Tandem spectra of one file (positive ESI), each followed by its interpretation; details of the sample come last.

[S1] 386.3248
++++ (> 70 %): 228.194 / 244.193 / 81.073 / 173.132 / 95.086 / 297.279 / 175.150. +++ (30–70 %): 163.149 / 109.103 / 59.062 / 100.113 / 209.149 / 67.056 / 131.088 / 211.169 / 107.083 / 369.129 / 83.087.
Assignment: Small ions: 163.149 C12H19+, 100.113 C6H14N+, 95.086 C7H11+, 83.087 C6H11+, 67.056 C5H7+. It comes off at 206 s.

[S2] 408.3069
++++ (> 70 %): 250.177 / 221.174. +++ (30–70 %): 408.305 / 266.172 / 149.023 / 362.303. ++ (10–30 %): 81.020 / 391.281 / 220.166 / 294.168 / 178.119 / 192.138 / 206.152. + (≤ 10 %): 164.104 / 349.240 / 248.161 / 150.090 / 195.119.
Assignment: Mass differences fit NH3 to 391.281, CH2O2 to 362.303. It comes off at 207 s.

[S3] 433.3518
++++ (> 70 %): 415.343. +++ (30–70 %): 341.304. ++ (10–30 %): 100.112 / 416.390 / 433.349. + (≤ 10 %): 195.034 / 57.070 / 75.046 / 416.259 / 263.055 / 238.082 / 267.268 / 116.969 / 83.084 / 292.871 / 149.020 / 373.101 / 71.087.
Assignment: [M+H]+ of C24H48O6; a weak lead is 3-(2,3-Dihydroxypropoxy)-2-hydroxypropyl stearate, CCCCCCCCCCCCCCCCCC(=O)OCC(O)COCC(O)CO or something close to it. Likely class: Glycerolipids. This scan alone may not settle the call. It comes off at 207 s.
Ranked candidates for C24H48O6 [M+H]+: 3-(2,3-Dihydroxypropoxy)-2-hydroxypropyl stearate, CCCCCCCCCCCCCCCCCC(=O)OCC(O)COCC(O)CO 51% | CCCCCCCCCCCCCCCCCC(=O)OC(CO)COCC(O)CO 7% | CC(C)CCCCCCCCCCCCCCC(=O)OCC(O)COCC(O)CO 5% | [2-(2,3-dihydroxypropoxy)-3-hydroxypropyl] octadecanoate, CCCCCCCCCCCCCCCCCC(=O)OCC(CO)OCC(O)CO 3% | none of these 34%
Annotated peaks: 57.070 C4H9+ | 267.268 C18H35O+ | 341.304 C21H41O3+ loss of C3H8O3 | 415.343 C24H47O5+ loss of H2O | 433.349 C24H49O6+ (precursor)

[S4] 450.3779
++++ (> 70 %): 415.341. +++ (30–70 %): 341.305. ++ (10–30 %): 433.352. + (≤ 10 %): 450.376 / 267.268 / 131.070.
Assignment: [M+NH4]+ of C24H48O6; a weak lead is 3-(2,3-Dihydroxypropoxy)-2-hydroxypropyl stearate, CCCCCCCCCCCCCCCCCC(=O)OCC(O)COCC(O)CO or something close to it. It comes off at 207 s.
Ranked candidates for C24H48O6 [M+NH4]+: 3-(2,3-Dihydroxypropoxy)-2-hydroxypropyl stearate, CCCCCCCCCCCCCCCCCC(=O)OCC(O)COCC(O)CO 65% | CC(C)CCCCCCCCCCCCCCC(=O)OCC(O)COCC(O)CO 9% | CCCCCCCCCCCCCCCCCC(=O)OC(CO)COCC(O)CO 4% | [2-(2,3-dihydroxypropoxy)-3-hydroxypropyl] octadecanoate, CCCCCCCCCCCCCCCCCC(=O)OCC(CO)OCC(O)CO 4% | none of these 18%
Annotated peaks: 341.305 C21H41O3+ | 415.341 C24H47O5+ loss of H2O + NH3 | 433.352 C24H49O6+ loss of NH3 | 450.376 C24H52NO6+ (precursor)

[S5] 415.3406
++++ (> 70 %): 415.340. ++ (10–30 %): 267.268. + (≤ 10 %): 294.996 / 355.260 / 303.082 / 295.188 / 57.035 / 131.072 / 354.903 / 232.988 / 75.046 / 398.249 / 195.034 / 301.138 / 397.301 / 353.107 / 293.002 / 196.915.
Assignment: Ion formula probably C24H47O5+. This scan alone may not settle the call. It comes off at 208 s.

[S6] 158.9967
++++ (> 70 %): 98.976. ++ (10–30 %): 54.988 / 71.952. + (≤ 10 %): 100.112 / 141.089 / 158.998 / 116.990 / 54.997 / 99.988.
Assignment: Reads as inorganic or metal-containing ion. It comes off at 214 s.

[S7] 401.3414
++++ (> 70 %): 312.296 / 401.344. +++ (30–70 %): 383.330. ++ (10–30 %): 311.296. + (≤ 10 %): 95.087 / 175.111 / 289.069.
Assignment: The ion is C27H45O2+. This scan alone may not settle the call. It comes off at 214 s.

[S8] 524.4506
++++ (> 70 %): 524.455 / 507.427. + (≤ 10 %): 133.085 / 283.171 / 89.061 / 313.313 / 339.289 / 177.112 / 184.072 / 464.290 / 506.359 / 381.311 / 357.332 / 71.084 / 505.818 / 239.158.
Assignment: Mass differences fit NH3 to 507.427. Small ions: 89.061 C4H9O2+. It comes off at 217 s.

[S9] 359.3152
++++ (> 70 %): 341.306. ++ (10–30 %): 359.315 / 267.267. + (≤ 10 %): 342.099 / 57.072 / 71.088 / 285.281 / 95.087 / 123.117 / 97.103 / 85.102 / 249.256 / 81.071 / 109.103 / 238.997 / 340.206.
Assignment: Likely the lipid MG 18:0 (C21H42O4, [M+H]+). It comes off at 219 s.
Annotated peaks: 267.267 C18H35O+ loss of C3H8O3 | 285.281 C18H37O2+ loss of C3H6O2 | 341.306 C21H41O3+ loss of H2O | 359.315 C21H43O4+ (precursor)

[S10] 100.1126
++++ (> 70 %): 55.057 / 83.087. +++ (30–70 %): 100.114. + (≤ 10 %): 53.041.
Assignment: The ion is C6H14N+. It comes off at 221 s.

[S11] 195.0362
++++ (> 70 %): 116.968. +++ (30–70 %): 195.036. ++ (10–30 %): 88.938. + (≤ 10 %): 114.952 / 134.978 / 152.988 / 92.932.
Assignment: Reads as inorganic or metal-containing ion. It comes off at 221 s.

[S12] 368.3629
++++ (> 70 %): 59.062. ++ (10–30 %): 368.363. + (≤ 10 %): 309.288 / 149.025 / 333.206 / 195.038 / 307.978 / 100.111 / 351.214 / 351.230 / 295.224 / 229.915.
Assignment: Ion formula probably C22H46N3O+. Another ion of the same compound would help confirm this. Much of the strong signal is not assigned to this ion. It comes off at 221 s.

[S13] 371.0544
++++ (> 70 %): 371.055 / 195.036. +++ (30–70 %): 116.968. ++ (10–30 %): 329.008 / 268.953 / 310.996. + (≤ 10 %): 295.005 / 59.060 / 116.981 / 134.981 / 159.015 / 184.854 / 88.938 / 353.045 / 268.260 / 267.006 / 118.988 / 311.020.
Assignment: Reads as metal adduct ion. It comes off at 221 s.

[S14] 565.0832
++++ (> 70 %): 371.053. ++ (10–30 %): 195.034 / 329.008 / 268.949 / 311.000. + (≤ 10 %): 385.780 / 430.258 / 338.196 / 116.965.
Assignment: Formula candidates: C16H27N2O16P2+ 0.09. It comes off at 222 s.

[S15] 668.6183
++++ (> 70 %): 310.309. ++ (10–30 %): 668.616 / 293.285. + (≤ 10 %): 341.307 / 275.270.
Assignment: The ion is C41H82NO5+. This scan alone may not settle the call. It comes off at 223 s.

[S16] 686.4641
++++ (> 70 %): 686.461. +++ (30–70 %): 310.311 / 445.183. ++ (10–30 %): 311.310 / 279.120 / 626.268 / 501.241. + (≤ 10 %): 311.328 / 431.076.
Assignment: Ion formula probably C40H64NO8+. This scan alone may not settle the call. It comes off at 223 s.

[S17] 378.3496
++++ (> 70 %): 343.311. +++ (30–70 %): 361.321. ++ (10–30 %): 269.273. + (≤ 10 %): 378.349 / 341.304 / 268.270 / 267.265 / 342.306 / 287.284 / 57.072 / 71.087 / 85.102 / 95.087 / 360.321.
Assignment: Formula candidates: C23H44N3O+ 0.71. If right, neutral C23H43N3O, [M+H]+. Under C23H44N3O+: assigned ions: 361.321 C23H41N2O+, 343.311 C23H39N2+. It comes off at 224 s.

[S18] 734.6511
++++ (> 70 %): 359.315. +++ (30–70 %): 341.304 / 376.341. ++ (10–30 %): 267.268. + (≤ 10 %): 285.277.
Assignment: Formula candidates: C42H88NO8+ 0.37. It comes off at 225 s.

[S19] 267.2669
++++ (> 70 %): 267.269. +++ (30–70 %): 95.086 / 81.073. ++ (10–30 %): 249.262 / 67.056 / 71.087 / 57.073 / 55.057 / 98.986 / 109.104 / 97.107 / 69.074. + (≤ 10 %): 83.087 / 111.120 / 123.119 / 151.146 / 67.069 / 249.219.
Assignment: The ion is C18H35O+. This scan alone may not settle the call. It comes off at 226 s.

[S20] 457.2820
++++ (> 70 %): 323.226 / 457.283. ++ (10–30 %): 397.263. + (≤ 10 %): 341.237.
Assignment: Formula candidates: C23H42N2O5P+ 0.12. Mass differences fit C2H4O2 to 397.263. It comes off at 227 s.

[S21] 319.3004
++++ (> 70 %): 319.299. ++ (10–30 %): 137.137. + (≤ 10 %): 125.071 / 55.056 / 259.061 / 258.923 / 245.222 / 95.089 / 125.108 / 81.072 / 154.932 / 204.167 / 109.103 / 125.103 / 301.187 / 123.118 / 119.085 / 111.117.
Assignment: Ion formula probably C22H39O+. This scan alone may not settle the call. It comes off at 240 s.

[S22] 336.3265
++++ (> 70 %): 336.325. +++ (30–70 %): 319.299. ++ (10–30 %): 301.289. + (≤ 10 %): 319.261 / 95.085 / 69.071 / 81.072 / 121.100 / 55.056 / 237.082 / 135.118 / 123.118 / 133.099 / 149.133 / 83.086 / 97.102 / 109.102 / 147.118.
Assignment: Ion formula probably C22H42NO+. It comes off at 240 s.
Annotated peaks: 69.071 C5H9+ | 83.086 C6H11+ | 95.085 C7H11+ | 97.102 C7H13+ | 109.102 C8H13+ | 121.100 C9H13+ | 123.118 C9H15+ | 135.118 C10H15+ | 147.118 C11H15+ | 149.133 C11H17+ | 301.289 C22H37+ loss of H2O + NH3 | 319.299 C22H39O+ loss of NH3 | 336.325 C22H42NO+ (precursor)

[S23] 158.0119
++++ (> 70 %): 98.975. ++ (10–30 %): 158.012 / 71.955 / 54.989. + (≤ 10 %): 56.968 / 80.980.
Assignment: Reads as inorganic or metal-containing ion. It comes off at 242 s.

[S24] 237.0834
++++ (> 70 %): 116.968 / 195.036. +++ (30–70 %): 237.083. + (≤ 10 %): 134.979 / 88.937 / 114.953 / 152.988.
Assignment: Likely calcium adduct ion: CaC8H21O3S+. It comes off at 242 s.

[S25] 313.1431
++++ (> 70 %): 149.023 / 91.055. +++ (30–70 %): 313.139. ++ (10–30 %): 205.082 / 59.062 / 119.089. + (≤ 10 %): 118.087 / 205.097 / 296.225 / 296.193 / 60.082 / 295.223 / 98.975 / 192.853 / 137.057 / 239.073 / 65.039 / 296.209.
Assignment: Small ions: 118.087 C5H12NO2+, 91.055 C7H7+, 59.062 C2H7N2+. It comes off at 243 s.

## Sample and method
Organism or sample type: Mus musculus
Time: 36 weeks of age
Genotype: wild type
Material: sciatic nerve
Treatment: control diet
Strain: BL6 (C57BL/6J)
Method: QTOF positive mode
Project: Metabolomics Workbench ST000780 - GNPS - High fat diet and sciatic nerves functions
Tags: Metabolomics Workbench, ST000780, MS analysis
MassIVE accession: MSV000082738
